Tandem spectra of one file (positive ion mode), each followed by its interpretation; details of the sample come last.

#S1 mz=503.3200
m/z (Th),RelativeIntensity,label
86.0965,258,C5H12N+
120.0806,110,C8H10N+
130.0861,36,
180.1019,204,C10H14NO2+
183.1493,54,C10H19N2O+
199.1801,95,C11H23N2O+
211.1445,40,
243.1696,39,
277.1539,1000,C15H21N2O3+
390.2369,30,
What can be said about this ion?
Likely formula C27H42N4O5 ([M+H]+, ion C27H43N4O5+). A better scan would help confirm this. Elutes at 3.5 min.

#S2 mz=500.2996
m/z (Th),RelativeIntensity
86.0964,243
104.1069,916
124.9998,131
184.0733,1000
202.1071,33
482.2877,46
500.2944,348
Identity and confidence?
Small ions: 104.1069 C5H14NO+, 86.0964 C5H12N+. Possible markers: 104.1069 (choline). Ranked ion formulas (unconfirmed): C22H47NO9P+ 0.38; C27H43NNaO6+ 0.09. Elutes at 3.5 min.

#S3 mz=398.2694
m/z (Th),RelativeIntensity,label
81.0700,54,C6H9+
93.0699,50,C7H9+
107.0857,71,C8H11+
119.0856,65,C9H11+
145.1003,69,C11H13+
148.1117,48,C10H14N+
168.1021,322,C9H14NO2+
194.1174,189,C11H16NO2+
306.2058,59,C18H28NO3+ loss of C7H8
398.2693,1000,precursor
What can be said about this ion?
Ion formula probably C25H36NO3+. Elutes at 3.7 min.

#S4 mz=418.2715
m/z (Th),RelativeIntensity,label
95.0855,32,
112.1120,1000,C7H14N+
120.9861,31,
136.0755,64,C8H10NO+
146.0963,294,C10H12N+
222.2749,32,
259.1802,824,C16H23N2O+ loss of C7H13NO3
287.1747,116,C17H23N2O2+ loss of C6H13NO2
372.2380,41,
Annotation?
Ion formula probably C23H36N3O4+. Elutes at 4.1 min.

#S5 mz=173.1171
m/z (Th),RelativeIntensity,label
81.0701,81,C6H9+ loss of C3H8O3
83.0856,62,C6H11+ loss of C3H6O3
87.0442,94,C4H7O2+ loss of C5H10O
88.0474,116,
100.1119,68,
109.1012,1000,C8H13+ loss of CH2O2 + H2O
122.0191,175,
132.0038,60,
150.0144,215,
173.1172,91,precursor
Annotation?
Likely formula C9H16O3 ([M+H]+, ion C9H17O3+). Elutes at 4.1 min.
Candidates for C9H16O3 [M+H]+, with the chance of each: FA 9:1+1O, O=CCCCCCCCC(=O)O, p=0.11; 8-oxo-nonanoic acid, CC(=O)CCCCCCC(=O)O, p=0.09; none of these, p=0.80

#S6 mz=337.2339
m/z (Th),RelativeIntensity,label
79.0544,36,C6H7+
81.0700,162,C6H9+
83.0857,60,C6H11+
93.0700,53,C7H9+
95.0856,155,C7H11+
107.0856,36,C8H11+
109.1013,71,C8H13+
123.1169,38,C9H15+
133.1012,36,C10H13+
337.2343,1000,precursor
What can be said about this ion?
Tentatively the lipid FA 18:1;O2 (C18H34O4, [M+Na]+). Another ion of the same compound would help confirm this. Elutes at 4.9 min.

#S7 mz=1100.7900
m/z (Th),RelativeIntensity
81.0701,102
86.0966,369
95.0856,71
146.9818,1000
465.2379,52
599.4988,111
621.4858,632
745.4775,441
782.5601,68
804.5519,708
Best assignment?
Small ions: 95.0856 C7H11+, 86.0966 C5H12N+, 81.0701 C6H9+. Possible markers: 86.0966 (leucine or isoleucine immonium). Elutes at 5.2 min.

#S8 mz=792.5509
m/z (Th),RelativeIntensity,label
81.0700,162,C6H9+
86.0965,493,C5H12N+
95.0857,141,C7H11+
146.9818,1000,C2H5NaO4P+
184.0732,44,
597.4851,309,
621.4861,310,
721.4757,109,C39H71NaO8P+ loss of C4H9N
745.4724,104,
780.5505,192,
Annotation?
Ion formula probably C43H80NNaO8P+. Elutes at 5.4 min.

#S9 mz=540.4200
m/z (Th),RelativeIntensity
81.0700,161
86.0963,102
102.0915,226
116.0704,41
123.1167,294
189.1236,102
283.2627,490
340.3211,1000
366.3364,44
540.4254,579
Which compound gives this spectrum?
Small ions: 123.1167 C9H15+, 102.0915 C5H12NO+, 86.0963 C5H12N+, 81.0700 C6H9+. Elutes at 5.5 min.

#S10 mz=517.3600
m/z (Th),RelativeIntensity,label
86.0964,85,C5H12N+
136.0757,126,C8H10NO+
142.0475,345,C4H9NNaO3+
165.0550,39,C9H9O3+
166.0531,183,C11H6N2+•
182.0809,81,C9H12NO3+
386.2723,42,
404.2788,45,
416.3145,75,
517.3621,1000,precursor
Which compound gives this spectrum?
Ion formula probably C28H50N2NaO5+. Elutes at 5.5 min.

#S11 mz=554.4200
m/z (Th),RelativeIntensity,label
81.0700,205,C6H9+
86.0965,465,C5H12N+
95.0855,160,C7H11+
109.1013,207,C8H13+
165.0911,1000,C10H13O2+
189.0911,153,C12H13O2+
205.1224,269,C13H17O2+
217.1227,989,C14H17O2+
231.1384,156,C15H19O2+
423.3252,365,C29H43O2+ loss of C6H13NO2
Identity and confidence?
Ion formula probably C35H56NO4+. Elutes at 5.7 min.

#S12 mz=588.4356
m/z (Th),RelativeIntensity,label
86.0968,160,C5H12N+
102.0911,35,
120.0808,1000,C8H10N+
121.8433,39,
279.1703,237,C15H23N2O3+
475.3460,68,
544.4322,45,
588.4352,191,precursor
What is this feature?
Ion formula probably C34H58N3O5+. Elutes at 5.7 min.
Candidates for C34H57N3O5 [M+H]+, with the chance of each: CCCCCCCCCCCCCCCC(=O)NC(Cc1ccccc1)C(=O)NC(C(=O)NC(C)C(=O)O)C(C)CC (in silico), p=0.12; none of these, p=0.88

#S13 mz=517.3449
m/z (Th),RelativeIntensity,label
251.0466,551,C12H12O4P+
307.1092,587,C16H20O4P+
363.1720,1000,C20H28O4P+ loss of C11H22
419.2357,333,C24H36O4P+ loss of C7H14
475.2961,47,C28H44O4P+ loss of C3H6
Identity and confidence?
Ion formula probably C31H50O4P+. Elutes at 6.2 min.
Candidates for C31H49O4P [M+H]+, with the chance of each: CC(C)OP(=O)(Oc1ccc(C(C)(C)C)cc1C(C)(C)C)Oc1ccc(C(C)(C)C)cc1C(C)(C)C (in silico), p=0.12; none of these, p=0.88

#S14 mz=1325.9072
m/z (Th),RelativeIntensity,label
246.0417,33,
327.0779,164,C18H16O4P+
355.7839,31,
383.1403,279,
439.2025,532,
495.2659,1000,
535.8102,33,
551.3287,474,
607.3925,458,
663.4552,284,
Which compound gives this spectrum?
Tentatively Tris(2,4-di-tert-butylphenyl)phosphate, CC(C)(C)c1ccc(OP(=O)(Oc2ccc(C(C)(C)C)cc2C(C)(C)C)Oc2ccc(C(C)(C)C)cc2C(C)(C)C)c(C(C)(C)C)c1 (C42H63O4P, [2M+H]+). Another ion of the same compound would help confirm this. Elutes at 7.6 min.

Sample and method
Organism: Zea mays, Bacillus subtilis
Mass spectrometer: Q-Exactive
Preparation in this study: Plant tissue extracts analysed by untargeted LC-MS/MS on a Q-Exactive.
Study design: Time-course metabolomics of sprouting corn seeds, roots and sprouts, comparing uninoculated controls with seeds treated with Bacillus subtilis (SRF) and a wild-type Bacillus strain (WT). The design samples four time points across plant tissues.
Material: seed
Time: time point T3
Title: Corn Time Laps II
Repository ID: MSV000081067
